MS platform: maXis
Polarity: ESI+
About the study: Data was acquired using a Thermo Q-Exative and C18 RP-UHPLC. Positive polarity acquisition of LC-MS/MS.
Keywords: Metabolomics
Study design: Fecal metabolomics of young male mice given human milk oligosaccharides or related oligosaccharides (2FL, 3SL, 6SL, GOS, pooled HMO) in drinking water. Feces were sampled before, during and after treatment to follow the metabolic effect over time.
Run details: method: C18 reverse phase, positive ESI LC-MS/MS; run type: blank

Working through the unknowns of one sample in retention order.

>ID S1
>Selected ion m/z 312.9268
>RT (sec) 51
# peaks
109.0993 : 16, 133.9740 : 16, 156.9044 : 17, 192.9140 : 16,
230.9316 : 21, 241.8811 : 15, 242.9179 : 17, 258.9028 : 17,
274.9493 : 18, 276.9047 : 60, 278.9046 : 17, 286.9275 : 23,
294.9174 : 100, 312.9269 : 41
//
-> Precursor loses H2O to 294.9174, 2 H2O to 276.9047. Formula: undetermined. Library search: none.

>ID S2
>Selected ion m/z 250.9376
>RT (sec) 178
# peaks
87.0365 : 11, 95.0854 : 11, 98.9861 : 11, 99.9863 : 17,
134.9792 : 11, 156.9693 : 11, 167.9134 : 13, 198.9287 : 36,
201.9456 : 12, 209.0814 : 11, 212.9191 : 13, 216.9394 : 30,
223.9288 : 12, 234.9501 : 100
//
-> Formula: undetermined. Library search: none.

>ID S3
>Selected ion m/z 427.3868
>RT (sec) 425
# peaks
85.1020 : 3, 131.1066 : 3, 170.9904 : 3, 211.0987 : 3,
256.9944 : 3, 305.8729 : 3, 313.1896 : 3, 323.8837 : 5,
324.3249 : 100 C21H42NO+, 324.7392 : 3, 325.3288 : 32, 326.3319 : 15,
351.3573 : 4, 382.3717 : 3
//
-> C25H51N2O3+; most likely C25H50N2O3 as [M+H]+. No structure assigned. This scan alone may not settle the call.
Structure candidates for C25H50N2O3 [M+H]+, most likely first: carboxymethyl-dimethyl-[3-(octadecanoylamino)propyl]azanium, CCCCCCCCCCCCCCCCCC(=O)NCCC[N+](C)(C)CC(=O)[O-] 0.35; CC(C)CCCCCCCCCCCCCCC(=O)NCCC[N+](C)(C)CC(=O)[O-] 0.08; not listed 0.57

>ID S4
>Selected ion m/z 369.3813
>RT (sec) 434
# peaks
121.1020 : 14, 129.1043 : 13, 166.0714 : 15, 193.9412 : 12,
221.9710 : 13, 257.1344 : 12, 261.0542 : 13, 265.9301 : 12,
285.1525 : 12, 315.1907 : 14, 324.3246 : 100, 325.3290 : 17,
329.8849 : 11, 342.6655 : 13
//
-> Tentative composition C23H49N2O+. This scan alone may not settle the call. Much of the strong signal is not assigned to this ion.

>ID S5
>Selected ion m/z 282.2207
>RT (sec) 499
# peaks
77.9964 : 7, 91.0540 : 16 C7H7+, 106.0583 : 7, 106.0767 : 8,
114.9782 : 8, 121.0723 : 7, 134.0966 : 100 C9H12N+, 135.1048 : 15,
150.0390 : 8, 169.1020 : 7 C13H13+, 185.0184 : 7, 210.1303 : 7,
211.1346 : 12, 282.2211 : 94 C20H28N+ (precursor)
//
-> C20H28N+; most likely C20H27N as [M+H]+. No structure assigned.
Structure candidates for C20H27N [M+H]+, most likely first: DBDPA, CC(C)(C)c1ccc(Nc2ccc(C(C)(C)C)cc2)cc1 0.30; N-phenyl-4-(2,4,4-trimethylpentan-2-yl)aniline, CC(C)(C)CC(C)(C)c1ccc(Nc2ccccc2)cc1 0.05; not listed 0.65
